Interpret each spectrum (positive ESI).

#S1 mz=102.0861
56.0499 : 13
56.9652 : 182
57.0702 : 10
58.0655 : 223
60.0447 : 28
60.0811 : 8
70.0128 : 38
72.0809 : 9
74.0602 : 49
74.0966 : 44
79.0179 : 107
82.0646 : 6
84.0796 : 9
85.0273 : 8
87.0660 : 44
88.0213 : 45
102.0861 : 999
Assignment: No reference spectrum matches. No confident formula. Retention time: 14.8 min.

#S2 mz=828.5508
67.0545 : 89 = C5H7+
69.0701 : 48 = C5H9+
71.0731 : 85
79.0543 : 64 = C6H7+
81.0693 : 75 = C6H9+
83.0850 : 30
86.0952 : 538 = C5H12N+
91.0516 : 79
93.0665 : 52
95.0821 : 67
105.0653 : 36
107.0809 : 22
109.0973 : 22
117.0665 : 24
119.0830 : 21
121.0985 : 21
124.9981 : 43
131.0846 : 24
146.9818 : 606 = C2H5NaO4P+
184.0734 : 205
339.2896 : 52
487.2219 : 26
623.5034 : 102 = C44H65NO+•
645.4851 : 999 = C43H65O4+
769.4774 : 144 = C43H71NaO8P+ loss of C3H9N
828.5512 : 32 = precursor
Assignment: Likely formula C46H80NO8P ([M+Na]+, ion C46H80NNaO8P+). Likely class: Glycerophospholipids. Retention time: 15.8 min.

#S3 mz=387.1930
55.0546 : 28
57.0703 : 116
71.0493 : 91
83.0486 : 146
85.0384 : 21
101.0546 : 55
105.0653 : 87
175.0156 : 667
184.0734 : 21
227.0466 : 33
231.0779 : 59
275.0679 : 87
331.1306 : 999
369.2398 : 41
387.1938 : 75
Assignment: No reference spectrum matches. No confident formula. Low-mass fragments fit 105.0653 C3H9N2O2+, 83.0486 C5H7O+, 71.0493 C4H7O+. Retention time: 14.6 min.

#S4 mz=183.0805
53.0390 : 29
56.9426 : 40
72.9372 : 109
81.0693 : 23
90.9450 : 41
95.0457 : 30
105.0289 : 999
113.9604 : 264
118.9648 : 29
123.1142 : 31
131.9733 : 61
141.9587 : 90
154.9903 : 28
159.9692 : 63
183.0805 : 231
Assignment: The ion is C13H11O+. Much of the strong signal is not assigned to this ion. Retention time: 15.4 min.

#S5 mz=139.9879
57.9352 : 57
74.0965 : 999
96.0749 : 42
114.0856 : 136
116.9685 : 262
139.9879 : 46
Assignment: Reads as inorganic or metal-containing ion. This scan alone may not settle the call. Retention time: 15.3 min.

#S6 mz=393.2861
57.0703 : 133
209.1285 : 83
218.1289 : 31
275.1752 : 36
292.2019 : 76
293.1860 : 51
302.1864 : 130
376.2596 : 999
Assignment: Tentative composition C21H37N4O3+. Retention time: 14.8 min.

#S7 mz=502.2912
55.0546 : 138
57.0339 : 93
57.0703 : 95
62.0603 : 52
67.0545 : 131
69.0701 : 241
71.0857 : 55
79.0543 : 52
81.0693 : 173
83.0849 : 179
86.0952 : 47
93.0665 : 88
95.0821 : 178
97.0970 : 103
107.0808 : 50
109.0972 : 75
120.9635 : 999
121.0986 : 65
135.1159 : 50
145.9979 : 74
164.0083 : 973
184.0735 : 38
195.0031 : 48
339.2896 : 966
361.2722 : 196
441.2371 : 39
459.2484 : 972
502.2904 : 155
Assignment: The ion is C23H46NNaO7P+. Retention time: 15.6 min.

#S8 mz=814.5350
67.0545 : 92 = C5H7+
69.0701 : 52 = C5H9+
71.0731 : 76
79.0543 : 60 = C6H7+
81.0693 : 69 = C6H9+
83.0849 : 24
86.0952 : 522 = C5H12N+
91.0516 : 70
93.0665 : 61
95.0821 : 65
105.0653 : 35
107.0808 : 23
117.0665 : 23
121.0985 : 26
124.9981 : 46
131.0846 : 30
146.9818 : 569 = C2H5NaO4P+
184.0734 : 244
325.2738 : 64
487.2220 : 28
609.4875 : 95
631.4695 : 999 = C42H63O4+
755.4619 : 157
814.5351 : 43 = precursor
Assignment: Likely formula C45H78NO8P ([M+Na]+, ion C45H78NNaO8P+). Likely class: Glycerophospholipids. Retention time: 15.7 min.

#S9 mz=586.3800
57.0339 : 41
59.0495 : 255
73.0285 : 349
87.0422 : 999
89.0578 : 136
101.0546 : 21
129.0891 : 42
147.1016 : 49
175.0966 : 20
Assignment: Tentative composition C27H56NO12+. The call may need more than this one scan. Much of the strong signal is not assigned to this ion. Retention time: 15.2 min.

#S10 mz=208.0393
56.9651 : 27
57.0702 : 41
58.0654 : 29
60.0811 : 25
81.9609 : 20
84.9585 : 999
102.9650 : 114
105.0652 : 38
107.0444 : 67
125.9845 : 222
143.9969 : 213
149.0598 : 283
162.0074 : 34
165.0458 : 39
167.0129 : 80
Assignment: Reads as inorganic or metal-containing ion. Retention time: 14.9 min.

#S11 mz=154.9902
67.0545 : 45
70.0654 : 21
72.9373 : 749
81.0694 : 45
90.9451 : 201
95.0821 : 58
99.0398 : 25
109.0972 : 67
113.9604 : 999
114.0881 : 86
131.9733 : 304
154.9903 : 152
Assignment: Reads as inorganic or metal-containing ion. Retention time: 14.7 min.

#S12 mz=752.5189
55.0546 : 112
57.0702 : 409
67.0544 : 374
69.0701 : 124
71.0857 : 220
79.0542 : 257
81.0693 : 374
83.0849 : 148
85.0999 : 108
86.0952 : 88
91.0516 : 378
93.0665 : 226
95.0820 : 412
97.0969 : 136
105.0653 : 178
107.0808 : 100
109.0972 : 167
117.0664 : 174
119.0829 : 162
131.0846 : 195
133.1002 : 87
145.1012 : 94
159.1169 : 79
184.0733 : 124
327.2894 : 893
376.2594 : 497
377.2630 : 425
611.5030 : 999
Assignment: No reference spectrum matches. No confident formula. Low-mass fragments fit 133.1002 C10H13+, 131.0846 C10H11+, 107.0808 C3H11N2O2+, 105.0653 C3H9N2O2+, 83.0849 C6H11+, 81.0693 C6H9+, 79.0542 C6H7+, 71.0857 C5H11+, 69.0701 C5H9+, 67.0544 C5H7+. Retention time: 14.4 min.

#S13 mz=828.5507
67.0545 : 86 = C5H7+
69.0701 : 54 = C5H9+
71.0731 : 84
79.0543 : 56 = C6H7+
81.0693 : 77 = C6H9+
83.0849 : 26
86.0952 : 541 = C5H12N+
91.0516 : 86
93.0665 : 61
95.0821 : 56
105.0653 : 34
107.0809 : 26
109.0973 : 21
117.0665 : 25
119.0831 : 22
124.9981 : 52
131.0847 : 27
146.9818 : 616 = C2H5NaO4P+
184.0734 : 298
188.0084 : 20
339.2896 : 48
487.2220 : 23
623.5034 : 109 = C44H65NO+•
645.4850 : 999 = C43H65O4+
769.4775 : 146
828.5511 : 37 = precursor
Assignment: Likely formula C46H80NO8P ([M+Na]+, ion C46H80NNaO8P+). Likely class: Glycerophospholipids. Retention time: 14.8 min.

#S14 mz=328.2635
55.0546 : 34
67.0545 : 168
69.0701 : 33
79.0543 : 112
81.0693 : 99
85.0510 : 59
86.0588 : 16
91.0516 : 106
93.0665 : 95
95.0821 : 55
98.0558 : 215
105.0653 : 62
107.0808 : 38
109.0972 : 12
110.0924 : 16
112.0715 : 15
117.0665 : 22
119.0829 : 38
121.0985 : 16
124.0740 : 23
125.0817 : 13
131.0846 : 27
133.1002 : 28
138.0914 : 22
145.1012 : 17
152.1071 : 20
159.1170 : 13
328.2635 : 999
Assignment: Tentative composition C22H34NO+. This ion alone may not settle the call. Retention time: 14.6 min.

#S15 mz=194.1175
58.0655 : 182 = C3H8N+
107.0444 : 46
135.0431 : 715 = C8H7O2+ loss of C3H9N
151.0629 : 18
166.0863 : 20
176.0707 : 16
179.0942 : 19
194.1176 : 999 = precursor
Assignment: Tentatively (4-carboxyphenyl)methyl-trimethylazanium, C[N+](C)(C)Cc1ccc(C(=O)O)cc1 (C11H16NO2, [M]+). Retention time: 14.5 min.
Ranked candidates for C11H16NO2 [M]+: 0.58 (4-carboxyphenyl)methyl-trimethylazanium, C[N+](C)(C)Cc1ccc(C(=O)O)cc1 | 0.06 (3-carboxyphenyl)methyl-trimethylazanium, C[N+](C)(C)Cc1cccc(C(=O)O)c1 | 0.36 something else

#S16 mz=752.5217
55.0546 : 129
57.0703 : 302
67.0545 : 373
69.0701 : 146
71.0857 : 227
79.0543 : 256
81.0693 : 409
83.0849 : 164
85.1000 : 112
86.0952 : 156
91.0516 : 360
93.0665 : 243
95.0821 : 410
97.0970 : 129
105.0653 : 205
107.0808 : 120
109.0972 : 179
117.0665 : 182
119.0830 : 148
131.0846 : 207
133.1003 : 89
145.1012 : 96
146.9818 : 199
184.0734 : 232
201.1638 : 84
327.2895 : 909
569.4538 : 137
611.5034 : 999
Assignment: Tentative composition C42H75NO8P+. Retention time: 15.2 min.

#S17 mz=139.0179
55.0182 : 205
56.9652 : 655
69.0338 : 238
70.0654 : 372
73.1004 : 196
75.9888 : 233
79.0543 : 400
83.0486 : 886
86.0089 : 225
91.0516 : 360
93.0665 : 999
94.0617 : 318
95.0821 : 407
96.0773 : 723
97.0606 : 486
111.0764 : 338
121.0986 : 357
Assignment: Reads as inorganic or metal-containing ion. This scan alone may not settle the call. Retention time: 15.6 min.

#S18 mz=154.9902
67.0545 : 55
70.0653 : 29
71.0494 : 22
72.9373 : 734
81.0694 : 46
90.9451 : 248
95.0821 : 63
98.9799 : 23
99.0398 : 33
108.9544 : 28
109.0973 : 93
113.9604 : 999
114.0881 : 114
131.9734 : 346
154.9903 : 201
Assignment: Reads as inorganic or metal-containing ion. Retention time: 15.3 min.

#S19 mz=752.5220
55.0546 : 132 = C4H7+
57.0703 : 335 = C4H9+
67.0545 : 391 = C5H7+
69.0701 : 147 = C5H9+
71.0857 : 231 = C5H11+
79.0543 : 260 = C6H7+
81.0693 : 386 = C6H9+
83.0849 : 182 = C6H11+
85.1000 : 117 = C6H13+
86.0952 : 216 = C5H12N+
91.0516 : 373
93.0665 : 237
95.0821 : 451
97.0970 : 123
105.0653 : 177
107.0808 : 106
109.0972 : 191
117.0664 : 182
119.0830 : 140
131.0846 : 190 = C10H11+
133.1003 : 87 = C10H13+
145.1012 : 90 = C11H13+
146.9818 : 242
184.0734 : 214 = C5H15NO4P+
201.1638 : 96 = C15H21+
327.2894 : 994
569.4540 : 187 = C37H61O4+
611.5032 : 999
Assignment: Tentative composition C42H75NO8P+. Likely class: Glycerophospholipids. Retention time: 15.8 min.

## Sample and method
Organism or sample type: Caenorhabditis elegans
MS platform: Q Exactive HF
Study design: Comparative metabolomics of C. elegans mutants lacking lysosome-related organelles (glo-1) or carboxylesterases (cest genes) against wild type, to find which modular ascarosides and glucosides depend on them. Worm body (endo) and spent medium (exo) extracts were analysed.
Preparation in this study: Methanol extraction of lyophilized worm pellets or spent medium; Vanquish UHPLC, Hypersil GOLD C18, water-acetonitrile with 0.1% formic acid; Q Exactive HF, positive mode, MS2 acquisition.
Material: spent medium (exo-metabolome)
Genotype: cest-33 mutant
Method: positive ion mode
Title: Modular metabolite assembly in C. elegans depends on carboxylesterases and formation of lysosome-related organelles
